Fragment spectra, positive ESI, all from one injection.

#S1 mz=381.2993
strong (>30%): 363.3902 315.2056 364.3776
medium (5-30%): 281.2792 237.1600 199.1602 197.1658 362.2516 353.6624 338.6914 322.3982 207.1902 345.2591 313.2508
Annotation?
Tentative composition C21H42NaO4+. This ion alone may not settle the call. Much of the strong signal is not assigned to this ion. RT = 11.6 min

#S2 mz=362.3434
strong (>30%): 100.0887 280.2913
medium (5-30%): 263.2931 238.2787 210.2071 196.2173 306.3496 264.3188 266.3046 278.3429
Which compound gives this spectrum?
Tentative composition C24H44NO+. Much of the strong signal is not assigned to this ion. RT = 11.6 min

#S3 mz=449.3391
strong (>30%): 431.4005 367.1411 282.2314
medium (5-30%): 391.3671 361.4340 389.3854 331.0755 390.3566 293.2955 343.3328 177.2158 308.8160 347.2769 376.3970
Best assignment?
Tentative composition C26H45N2O4+. This scan alone may not settle the call. Much of the strong signal is not assigned to this ion. RT = 11.7 min

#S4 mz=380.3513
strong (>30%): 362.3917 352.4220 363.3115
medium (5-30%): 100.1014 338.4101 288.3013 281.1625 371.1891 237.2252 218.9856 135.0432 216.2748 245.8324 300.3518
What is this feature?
Tentative composition C22H47NNaO2+. This ion alone may not settle the call. Much of the strong signal is not assigned to this ion. RT = 11.7 min

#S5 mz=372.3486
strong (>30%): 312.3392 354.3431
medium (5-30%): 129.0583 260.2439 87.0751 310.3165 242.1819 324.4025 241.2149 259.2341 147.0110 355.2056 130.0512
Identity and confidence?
The ion is C22H46NO3+. RT = 11.8 min

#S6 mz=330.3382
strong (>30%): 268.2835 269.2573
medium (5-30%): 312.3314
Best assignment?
Tentative composition C20H44NO2+. Much of the strong signal is not assigned to this ion. RT = 11.8 min

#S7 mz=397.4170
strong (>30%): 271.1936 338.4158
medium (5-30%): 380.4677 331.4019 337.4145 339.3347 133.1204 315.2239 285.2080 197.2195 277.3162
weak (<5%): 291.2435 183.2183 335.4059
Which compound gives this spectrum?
Tentative composition C25H53N2O+. This scan alone may not settle the call. Much of the strong signal is not assigned to this ion. RT = 11.8 min

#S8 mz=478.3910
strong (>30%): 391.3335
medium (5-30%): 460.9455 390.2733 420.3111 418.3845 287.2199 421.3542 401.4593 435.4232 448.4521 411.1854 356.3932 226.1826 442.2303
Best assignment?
Tentative composition C29H52NO4+. RT = 11.8 min

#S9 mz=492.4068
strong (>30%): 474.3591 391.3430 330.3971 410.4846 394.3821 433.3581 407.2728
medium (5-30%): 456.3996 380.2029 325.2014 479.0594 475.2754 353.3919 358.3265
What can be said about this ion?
Tentative composition C30H54NO4+. This scan alone may not settle the call. Much of the strong signal is not assigned to this ion. RT = 11.9 min

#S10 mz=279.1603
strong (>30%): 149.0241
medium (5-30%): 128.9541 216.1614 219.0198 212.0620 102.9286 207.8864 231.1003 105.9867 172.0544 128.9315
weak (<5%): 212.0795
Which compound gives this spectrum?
Likely formula C16H22O4 ([M+H]+, ion C16H23O4+). Class: Benzene and substituted derivatives. Confidence 0.86. RT = 11.9 min.
Structure candidates for C16H22O4 [M+H]+, most likely first: Diisobutyl phthalate, CC(C)COC(=O)c1ccccc1C(=O)OCC(C)C 13% | Octyl hydrogen phthalate, CCCCCCCCOC(=O)c1ccccc1C(=O)O 6% | Dibutyl phthalate, CCCCOC(=O)c1ccccc1C(=O)OCCCC 6% | MEHP, CCCCC(CC)COC(=O)c1ccccc1C(=O)O 5% | none of these 70%
Assigned peaks: 149.0241 C8H5O3+

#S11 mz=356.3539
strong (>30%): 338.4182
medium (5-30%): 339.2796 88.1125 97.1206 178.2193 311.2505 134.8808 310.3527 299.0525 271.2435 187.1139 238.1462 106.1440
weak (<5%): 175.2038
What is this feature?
Tentative composition C22H46NO2+. Much of the strong signal is not assigned to this ion. RT = 12.1 min

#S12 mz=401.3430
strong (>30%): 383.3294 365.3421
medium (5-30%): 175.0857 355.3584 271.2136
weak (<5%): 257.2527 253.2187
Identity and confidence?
Tentative composition C27H45O2+. RT = 12.1 min

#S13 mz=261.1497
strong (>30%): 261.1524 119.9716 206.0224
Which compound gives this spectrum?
The ion is C16H21O3+. This scan alone may not settle the call. RT = 12.1 min

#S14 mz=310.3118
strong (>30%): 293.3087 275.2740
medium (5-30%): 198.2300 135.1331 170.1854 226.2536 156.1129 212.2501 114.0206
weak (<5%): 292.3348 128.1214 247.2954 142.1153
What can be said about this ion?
A weak lead: FA 20:1 amide, C20H39NO, [M+H]+. Confidence 0.58. RT = 12.1 min.
Assigned peaks: 226.2536 C15H32N+ (loss of C5H8O) | 275.2740 C20H35+ (loss of H2O + NH3)

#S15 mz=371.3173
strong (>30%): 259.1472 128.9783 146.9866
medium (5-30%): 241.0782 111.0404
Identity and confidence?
The ion is C22H43O4+. This scan alone may not settle the call. Much of the strong signal is not assigned to this ion. RT = 12.2 min

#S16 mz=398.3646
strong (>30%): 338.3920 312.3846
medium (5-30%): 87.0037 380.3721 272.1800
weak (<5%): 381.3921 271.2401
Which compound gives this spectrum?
The ion is C24H48NO3+. This scan alone may not settle the call. Much of the strong signal is not assigned to this ion. RT = 12.2 min

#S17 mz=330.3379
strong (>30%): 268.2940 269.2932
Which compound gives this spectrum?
Tentative composition C20H44NO2+. Much of the strong signal is not assigned to this ion. RT = 12.3 min

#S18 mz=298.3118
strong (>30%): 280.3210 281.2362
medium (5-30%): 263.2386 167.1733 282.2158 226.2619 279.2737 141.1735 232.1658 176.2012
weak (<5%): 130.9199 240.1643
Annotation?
The ion is C19H40NO+. Much of the strong signal is not assigned to this ion. RT = 12.3 min

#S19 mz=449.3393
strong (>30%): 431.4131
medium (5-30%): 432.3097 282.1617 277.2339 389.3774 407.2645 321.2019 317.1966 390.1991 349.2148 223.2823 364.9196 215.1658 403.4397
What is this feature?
Tentative composition C26H45N2O4+. This scan alone may not settle the call. Much of the strong signal is not assigned to this ion. RT = 12.3 min

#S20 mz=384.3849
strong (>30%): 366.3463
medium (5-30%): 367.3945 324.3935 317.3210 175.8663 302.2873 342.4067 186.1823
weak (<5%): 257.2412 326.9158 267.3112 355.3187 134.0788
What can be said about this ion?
Tentative composition C24H50NO2+. RT = 12.4 min

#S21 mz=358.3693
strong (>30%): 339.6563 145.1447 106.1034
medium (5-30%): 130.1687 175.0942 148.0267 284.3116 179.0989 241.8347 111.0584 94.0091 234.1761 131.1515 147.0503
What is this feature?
Tentative composition C22H48NO2+. Much of the strong signal is not assigned to this ion. RT = 12.4 min

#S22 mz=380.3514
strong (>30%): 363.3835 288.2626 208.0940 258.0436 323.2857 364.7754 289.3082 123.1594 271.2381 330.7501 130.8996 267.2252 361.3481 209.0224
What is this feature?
Tentative composition C22H47NNaO2+. This ion alone may not settle the call. Much of the strong signal is not assigned to this ion. RT = 12.4 min

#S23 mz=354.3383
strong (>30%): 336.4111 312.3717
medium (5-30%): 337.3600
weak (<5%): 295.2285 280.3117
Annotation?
Tentative composition C22H44NO2+. This scan alone may not settle the call. Much of the strong signal is not assigned to this ion. RT = 12.4 min

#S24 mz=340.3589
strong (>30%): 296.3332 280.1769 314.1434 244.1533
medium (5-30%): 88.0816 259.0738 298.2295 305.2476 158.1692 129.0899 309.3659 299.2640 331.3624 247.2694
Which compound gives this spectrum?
Tentative composition C22H46NO+. Much of the strong signal is not assigned to this ion. RT = 12.4 min

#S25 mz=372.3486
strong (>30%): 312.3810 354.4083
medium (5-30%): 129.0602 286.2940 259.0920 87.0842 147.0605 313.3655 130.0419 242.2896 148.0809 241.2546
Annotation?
Tentative composition C22H46NO3+. Much of the strong signal is not assigned to this ion. RT = 12.5 min

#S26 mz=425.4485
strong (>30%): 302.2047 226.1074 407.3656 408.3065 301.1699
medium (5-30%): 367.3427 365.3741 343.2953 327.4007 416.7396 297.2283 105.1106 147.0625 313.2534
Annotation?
Tentative composition C27H57N2O+. This scan alone may not settle the call. Much of the strong signal is not assigned to this ion. RT = 12.6 min

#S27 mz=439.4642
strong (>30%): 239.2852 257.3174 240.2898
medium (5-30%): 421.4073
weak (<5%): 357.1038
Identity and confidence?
The ion is C28H59N2O+. This scan alone may not settle the call. Much of the strong signal is not assigned to this ion. RT = 12.6 min

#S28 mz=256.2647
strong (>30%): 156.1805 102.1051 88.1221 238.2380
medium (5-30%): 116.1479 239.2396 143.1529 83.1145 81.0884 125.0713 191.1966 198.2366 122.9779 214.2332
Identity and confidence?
Tentative composition C16H34NO+. This scan alone may not settle the call. Much of the strong signal is not assigned to this ion. RT = 12.7 min

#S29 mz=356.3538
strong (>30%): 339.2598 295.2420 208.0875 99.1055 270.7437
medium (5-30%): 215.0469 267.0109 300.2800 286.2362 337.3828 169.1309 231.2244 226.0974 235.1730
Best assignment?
Tentative composition C22H46NO2+. RT = 12.7 min

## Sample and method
Organism or sample type: Homo sapiens
Acquired on: LTQ Orbitrap Velos
Study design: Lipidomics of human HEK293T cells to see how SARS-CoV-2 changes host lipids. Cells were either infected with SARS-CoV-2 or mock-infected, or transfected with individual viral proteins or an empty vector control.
Material: cells
Time: 48 h
Strain: HEK293T
Dataset: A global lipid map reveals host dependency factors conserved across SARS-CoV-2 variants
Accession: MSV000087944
